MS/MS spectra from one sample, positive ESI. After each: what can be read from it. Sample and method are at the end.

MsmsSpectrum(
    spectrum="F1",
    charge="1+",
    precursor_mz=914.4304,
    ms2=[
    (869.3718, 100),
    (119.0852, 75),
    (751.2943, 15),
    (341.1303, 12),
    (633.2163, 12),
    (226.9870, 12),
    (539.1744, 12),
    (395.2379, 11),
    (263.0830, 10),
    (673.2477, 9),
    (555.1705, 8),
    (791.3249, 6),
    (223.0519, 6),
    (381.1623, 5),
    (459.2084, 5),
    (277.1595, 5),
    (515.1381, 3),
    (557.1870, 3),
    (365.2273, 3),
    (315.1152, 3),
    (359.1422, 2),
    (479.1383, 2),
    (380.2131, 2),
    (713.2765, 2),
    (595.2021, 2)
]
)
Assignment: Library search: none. No formula scored well. Losses from the precursor: C2H7N to 869.3718. By mass alone: 119.0852 C9H11+. Observed at 737 s.

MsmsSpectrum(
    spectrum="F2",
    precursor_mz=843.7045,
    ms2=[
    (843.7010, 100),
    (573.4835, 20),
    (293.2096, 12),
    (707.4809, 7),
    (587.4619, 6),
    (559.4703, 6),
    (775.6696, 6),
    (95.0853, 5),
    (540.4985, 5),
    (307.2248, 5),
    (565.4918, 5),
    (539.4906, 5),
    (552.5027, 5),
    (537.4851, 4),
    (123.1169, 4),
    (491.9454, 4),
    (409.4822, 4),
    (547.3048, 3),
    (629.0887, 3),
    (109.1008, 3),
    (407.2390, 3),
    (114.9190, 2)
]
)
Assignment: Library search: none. No formula scored well. By mass alone: 123.1169 C9H15+, 109.1008 C8H13+, 95.0853 C7H11+. Observed at 741 s.

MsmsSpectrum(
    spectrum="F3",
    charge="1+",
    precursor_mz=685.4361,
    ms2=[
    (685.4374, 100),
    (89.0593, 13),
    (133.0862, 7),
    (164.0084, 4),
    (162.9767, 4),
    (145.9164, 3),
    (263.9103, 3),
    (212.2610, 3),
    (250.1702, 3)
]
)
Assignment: Ion formula probably C42H63NaO4P+. This ion alone may not settle the call. Observed at 740 s.

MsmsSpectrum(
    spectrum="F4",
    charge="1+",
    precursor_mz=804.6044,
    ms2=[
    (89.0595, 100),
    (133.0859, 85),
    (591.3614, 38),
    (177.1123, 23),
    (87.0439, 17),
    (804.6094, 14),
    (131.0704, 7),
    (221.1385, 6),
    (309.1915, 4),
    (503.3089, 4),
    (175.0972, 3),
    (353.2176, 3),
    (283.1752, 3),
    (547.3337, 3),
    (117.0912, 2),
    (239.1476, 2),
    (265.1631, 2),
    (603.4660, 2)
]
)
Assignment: Ion formula probably C40H86NO14+. Observed at 733 s.
Fragment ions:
- 87.0439 C4H7O2+
- 89.0595 C4H9O2+
- 131.0704 C6H11O3+
- 221.1385 C10H21O5+
- 309.1915 C14H29O7+
- 804.6094 C40H86NO14+ (precursor)
Candidates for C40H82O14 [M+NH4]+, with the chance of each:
- CCCCCCCCCCCCCCOCCOCCOCCOCCOCCOCCOCCOCCOCCOCCOCCOCCOCCO (0.42)
- none of these (0.58)

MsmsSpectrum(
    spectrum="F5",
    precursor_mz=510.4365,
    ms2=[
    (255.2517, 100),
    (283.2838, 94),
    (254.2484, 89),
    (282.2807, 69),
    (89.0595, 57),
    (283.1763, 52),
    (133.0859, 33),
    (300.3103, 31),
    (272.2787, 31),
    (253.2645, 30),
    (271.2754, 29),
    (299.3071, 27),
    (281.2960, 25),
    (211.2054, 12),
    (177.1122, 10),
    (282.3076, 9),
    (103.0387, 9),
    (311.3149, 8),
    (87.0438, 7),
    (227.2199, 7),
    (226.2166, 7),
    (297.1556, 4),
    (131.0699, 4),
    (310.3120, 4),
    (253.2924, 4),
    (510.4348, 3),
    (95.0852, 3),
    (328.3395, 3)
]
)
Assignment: Ion formula C27H60NO7+; adduct and structure open. Observed at 741 s.

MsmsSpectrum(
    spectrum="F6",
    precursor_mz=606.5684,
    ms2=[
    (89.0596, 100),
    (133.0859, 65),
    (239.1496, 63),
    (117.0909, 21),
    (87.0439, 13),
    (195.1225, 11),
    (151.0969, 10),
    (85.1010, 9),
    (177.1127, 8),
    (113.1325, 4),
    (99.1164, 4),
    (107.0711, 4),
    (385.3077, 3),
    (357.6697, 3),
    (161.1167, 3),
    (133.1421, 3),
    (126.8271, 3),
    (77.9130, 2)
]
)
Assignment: Ion formula probably C35H76NO6+. Observed at 732 s.
Fragment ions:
- 85.1010 C6H13+
- 87.0439 C4H7O2+
- 99.1164 C7H15+
- 113.1325 C8H17+
- 117.0909 C6H13O2+
- 151.0969 C6H15O4+
- 195.1225 C8H19O5+
- 239.1496 C10H23O6+
Candidates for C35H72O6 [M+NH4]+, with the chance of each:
- CCCCCCCCCCCCCCCCCCCCCCCCCOCCOCCOCCOCCOCCO (in silico) (0.17)
- none of these (0.83)

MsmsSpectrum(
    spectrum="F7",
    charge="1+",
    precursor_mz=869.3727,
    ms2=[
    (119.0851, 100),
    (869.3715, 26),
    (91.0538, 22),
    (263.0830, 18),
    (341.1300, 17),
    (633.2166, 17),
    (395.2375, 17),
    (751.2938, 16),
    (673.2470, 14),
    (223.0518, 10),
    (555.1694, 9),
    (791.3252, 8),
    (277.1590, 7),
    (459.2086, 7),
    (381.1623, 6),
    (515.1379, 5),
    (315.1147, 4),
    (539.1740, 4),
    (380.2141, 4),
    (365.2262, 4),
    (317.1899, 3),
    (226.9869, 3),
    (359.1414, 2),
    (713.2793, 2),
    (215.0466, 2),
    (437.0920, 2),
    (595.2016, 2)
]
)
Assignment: C53H59O7P2+; most likely C53H58O7P2 as [M+H]+. No structure assigned. Observed at 737 s.
Fragment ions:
- 91.0538 C7H7+
- 119.0851 C9H11+
- 223.0518 C11H12O3P+
- 263.0830 C14H16O3P+
- 277.1590 C20H21O+
- 315.1147 C18H20O3P+
- 341.1300 C20H22O3P+
- 395.2375 C29H31O+
- 791.3252 C47H53O7P2+
- 869.3715 C53H59O7P2+ (precursor)
Candidates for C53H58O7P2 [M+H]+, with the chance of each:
- CC(C)(c1ccccc1)c1ccc(OP2OCC3(CO2)COP(=O)(Oc2ccc(C(C)(C)c4ccccc4)cc2C(C)(C)c2ccccc2)OC3)c(C(C)(C)c2ccccc2)c1 (in silico) (0.15)
- none of these (0.85)

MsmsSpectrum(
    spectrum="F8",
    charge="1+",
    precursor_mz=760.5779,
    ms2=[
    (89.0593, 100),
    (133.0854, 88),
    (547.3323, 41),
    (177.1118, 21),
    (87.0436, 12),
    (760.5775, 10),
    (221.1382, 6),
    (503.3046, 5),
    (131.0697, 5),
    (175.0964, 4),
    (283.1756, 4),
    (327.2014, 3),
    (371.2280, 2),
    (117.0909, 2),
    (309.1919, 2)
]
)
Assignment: C38H82NO13+; most likely C38H78O13 as [M+NH4]+. No structure assigned. Observed at 733 s.
Fragment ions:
- 87.0436 C4H7O2+
- 89.0593 C4H9O2+
- 131.0697 C6H11O3+
- 221.1382 C10H21O5+
- 503.3046 C22H47O12+
- 547.3323 C24H51O13+
- 760.5775 C38H82NO13+ (precursor)
Candidates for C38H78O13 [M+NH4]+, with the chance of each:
- CCCCCCCCCCCCCCOCCOCCOCCOCCOCCOCCOCCOCCOCCOCCOCCOCCO (0.36)
- CCCCCCCCCCCCC(C)OCCOCCOCCOCCOCCOCCOCCOCCOCCOCCOCCOCCO (in silico) (0.03)
- none of these (0.61)

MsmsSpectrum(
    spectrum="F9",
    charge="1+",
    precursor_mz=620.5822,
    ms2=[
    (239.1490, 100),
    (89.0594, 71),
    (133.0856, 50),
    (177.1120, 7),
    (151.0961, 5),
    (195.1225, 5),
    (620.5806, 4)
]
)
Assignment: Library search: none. No formula scored well. By mass alone: 89.0594 C4H9O2+. Commonly read as 89.0594 (polyethylene glycol unit), though other structures fit. Observed at 746 s.

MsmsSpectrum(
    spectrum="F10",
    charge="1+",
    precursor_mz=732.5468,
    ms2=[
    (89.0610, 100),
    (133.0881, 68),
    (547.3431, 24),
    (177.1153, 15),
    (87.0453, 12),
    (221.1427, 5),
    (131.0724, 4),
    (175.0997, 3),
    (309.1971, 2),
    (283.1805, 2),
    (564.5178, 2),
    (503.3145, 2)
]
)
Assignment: Ion formula probably C36H78NO13+. This scan alone may not settle the call. Observed at 746 s.

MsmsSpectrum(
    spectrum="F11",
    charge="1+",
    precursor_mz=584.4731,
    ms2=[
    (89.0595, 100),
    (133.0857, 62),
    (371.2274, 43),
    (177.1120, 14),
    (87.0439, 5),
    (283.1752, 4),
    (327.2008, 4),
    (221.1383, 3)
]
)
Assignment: Tentatively CCCCCCCCCCCCCCOCCOCCOCCOCCOCCOCCOCCOCCO or a related isomer (C30H62O9, [M+NH4]+). Observed at 728 s.
Fragment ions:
- 87.0439 C4H7O2+
- 89.0595 C4H9O2+
- 283.1752 C12H27O7+
- 371.2274 C16H35O9+
Candidates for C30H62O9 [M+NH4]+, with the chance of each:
- CCCCCCCCCCCCCCOCCOCCOCCOCCOCCOCCOCCOCCO (0.60)
- none of these (0.40)

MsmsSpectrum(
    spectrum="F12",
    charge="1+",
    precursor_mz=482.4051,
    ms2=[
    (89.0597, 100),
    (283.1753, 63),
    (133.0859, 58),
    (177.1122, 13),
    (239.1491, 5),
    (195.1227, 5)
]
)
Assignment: C25H56NO7+; most likely C25H52O7 as [M+NH4]+. No structure assigned. Observed at 729 s.
Fragment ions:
- 195.1227 C8H19O5+
- 239.1491 C10H23O6+
- 283.1753 C12H27O7+
Candidates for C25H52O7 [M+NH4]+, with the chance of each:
- CCCCCCCCCCCCCOCCOCCOCCOCCOCCOCCO (0.27)
- CCCCCCCCCCCC(C)OCCOCCOCCOCCOCCOCCO (in silico) (0.08)
- none of these (0.65)

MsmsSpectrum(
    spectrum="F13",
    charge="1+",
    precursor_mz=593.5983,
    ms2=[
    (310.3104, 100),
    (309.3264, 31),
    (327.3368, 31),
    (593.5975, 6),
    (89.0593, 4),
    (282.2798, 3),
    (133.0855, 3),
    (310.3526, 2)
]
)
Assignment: Likely CCCCCCCCCCCCCCCCCC(=O)NCCNC(=O)CCCCCCCCCCCCCCCCC or a close isomer (C38H76N2O2, [M+H]+). Observed at 740 s.
Fragment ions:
- 309.3264 C20H41N2+
- 310.3104 C20H40NO+
- 327.3368 C20H43N2O+
- 593.5975 C38H77N2O2+ (precursor)
Candidates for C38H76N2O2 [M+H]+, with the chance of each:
- CCCCCCCCCCCCCCCCCC(=O)NCCNC(=O)CCCCCCCCCCCCCCCCC (0.74)
- none of these (0.26)

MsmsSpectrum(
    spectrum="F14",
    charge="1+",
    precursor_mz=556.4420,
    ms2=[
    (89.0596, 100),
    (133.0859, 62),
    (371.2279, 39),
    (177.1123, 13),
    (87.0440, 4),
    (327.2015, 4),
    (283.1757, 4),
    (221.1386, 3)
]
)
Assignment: Likely Octaethylene glycol monododecyl ether, CCCCCCCCCCCCOCCOCCOCCOCCOCCOCCOCCOCCO or a close isomer (C28H58O9, [M+NH4]+). Class: Organooxygen compounds. Observed at 734 s.
Fragment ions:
- 87.0440 C4H7O2+
- 89.0596 C4H9O2+
- 327.2015 C14H31O8+
- 371.2279 C16H35O9+
Candidates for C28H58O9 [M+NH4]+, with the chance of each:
- Octaethylene glycol monododecyl ether, CCCCCCCCCCCCOCCOCCOCCOCCOCCOCCOCCOCCO (0.74)
- none of these (0.26)

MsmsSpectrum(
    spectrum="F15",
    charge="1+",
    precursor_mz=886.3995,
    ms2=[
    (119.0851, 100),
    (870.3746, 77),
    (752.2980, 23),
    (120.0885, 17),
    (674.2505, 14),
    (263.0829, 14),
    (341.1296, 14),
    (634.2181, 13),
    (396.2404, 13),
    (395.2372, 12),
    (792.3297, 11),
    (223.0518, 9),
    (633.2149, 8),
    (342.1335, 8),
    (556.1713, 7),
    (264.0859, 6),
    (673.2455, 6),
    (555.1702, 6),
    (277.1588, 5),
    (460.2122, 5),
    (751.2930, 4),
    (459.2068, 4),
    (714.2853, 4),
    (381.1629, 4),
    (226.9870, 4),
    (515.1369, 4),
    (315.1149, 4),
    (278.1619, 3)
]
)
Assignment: C53H62NO7P2+; most likely C53H58O7P2 as [M+NH4]+. No structure assigned. This scan alone may not settle the call. Observed at 737 s.
Fragment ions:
- 119.0851 C9H11+
- 223.0518 C11H12O3P+
- 263.0829 C14H16O3P+
- 277.1588 C20H21O+
- 341.1296 C20H22O3P+
- 395.2372 C29H31O+
- 396.2404 C18H40NO4P2+
- 633.2149 C35H39O7P2+
- 673.2455 C38H43O7P2+
- 751.2930 C44H49O7P2+
- 792.3297 C47H54O7P2+•
Candidates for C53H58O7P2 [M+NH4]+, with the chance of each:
- CC(C)(c1ccccc1)c1ccc(OP2OCC3(CO2)COP(=O)(Oc2ccc(C(C)(C)c4ccccc4)cc2C(C)(C)c2ccccc2)OC3)c(C(C)(C)c2ccccc2)c1 (in silico) (0.09)
- CC(C)(c1ccccc1)c1ccc(OP2(=O)OCC3(CO2)COP(=O)(c2ccc(C(C)(C)c4ccccc4)cc2C(C)(C)c2ccccc2)OC3)c(C(C)(C)c2ccccc2)c1 (in silico) (0.04)
- none of these (0.87)

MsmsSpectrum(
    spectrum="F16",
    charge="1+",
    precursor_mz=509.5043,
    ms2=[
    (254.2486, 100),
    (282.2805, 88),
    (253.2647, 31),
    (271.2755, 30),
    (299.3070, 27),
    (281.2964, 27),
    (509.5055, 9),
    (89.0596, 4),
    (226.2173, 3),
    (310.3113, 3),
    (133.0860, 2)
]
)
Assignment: Ion formula C32H65N2O2+; adduct and structure open. This scan alone may not settle the call. Observed at 744 s.

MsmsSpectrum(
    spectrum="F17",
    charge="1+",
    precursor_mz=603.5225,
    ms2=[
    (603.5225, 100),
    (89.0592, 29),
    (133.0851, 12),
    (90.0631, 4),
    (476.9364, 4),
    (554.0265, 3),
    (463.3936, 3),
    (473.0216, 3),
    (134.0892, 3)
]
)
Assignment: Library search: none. Candidate ion formulas, none certain: C35H71O7+, score 0.17. By mass alone: 89.0592 C4H9O2+. Commonly read as 89.0592 (polyethylene glycol unit), though other structures fit. Observed at 730 s.

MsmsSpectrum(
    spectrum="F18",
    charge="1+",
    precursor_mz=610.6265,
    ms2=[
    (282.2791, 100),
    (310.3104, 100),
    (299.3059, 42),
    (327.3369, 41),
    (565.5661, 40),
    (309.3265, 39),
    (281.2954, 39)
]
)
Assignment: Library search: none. Candidate ion formulas, none certain: C38H80N3O2+, score 0.66. Top candidate: [M+H]+ of C38H79N3O2. Assuming C38H80N3O2+: fragments: 565.5661 C36H73N2O2+, 327.3369 C20H43N2O+, 310.3104 C20H40NO+, 309.3265 C20H41N2+, 299.3059 C18H39N2O+, 282.2791 C18H36NO+, 281.2954 C18H37N2+. Losses from the precursor: C2H7N to 565.5661. Observed at 730 s.

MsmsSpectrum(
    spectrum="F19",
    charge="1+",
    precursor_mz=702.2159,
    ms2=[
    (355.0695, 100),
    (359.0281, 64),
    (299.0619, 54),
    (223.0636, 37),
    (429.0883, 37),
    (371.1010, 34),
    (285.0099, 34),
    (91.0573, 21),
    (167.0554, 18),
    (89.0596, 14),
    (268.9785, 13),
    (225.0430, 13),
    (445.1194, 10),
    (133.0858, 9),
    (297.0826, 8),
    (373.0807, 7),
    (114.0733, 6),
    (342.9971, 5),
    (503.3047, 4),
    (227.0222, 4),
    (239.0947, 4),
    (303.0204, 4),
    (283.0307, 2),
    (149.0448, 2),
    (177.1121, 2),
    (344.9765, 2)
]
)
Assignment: Likely siloxane background ion. Observed at 727 s.

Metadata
Mass spectrometer: Orbitrap ID-X
This injection: method: Orbitrap ID-X LC-MS/MS; run type: blank
Dataset: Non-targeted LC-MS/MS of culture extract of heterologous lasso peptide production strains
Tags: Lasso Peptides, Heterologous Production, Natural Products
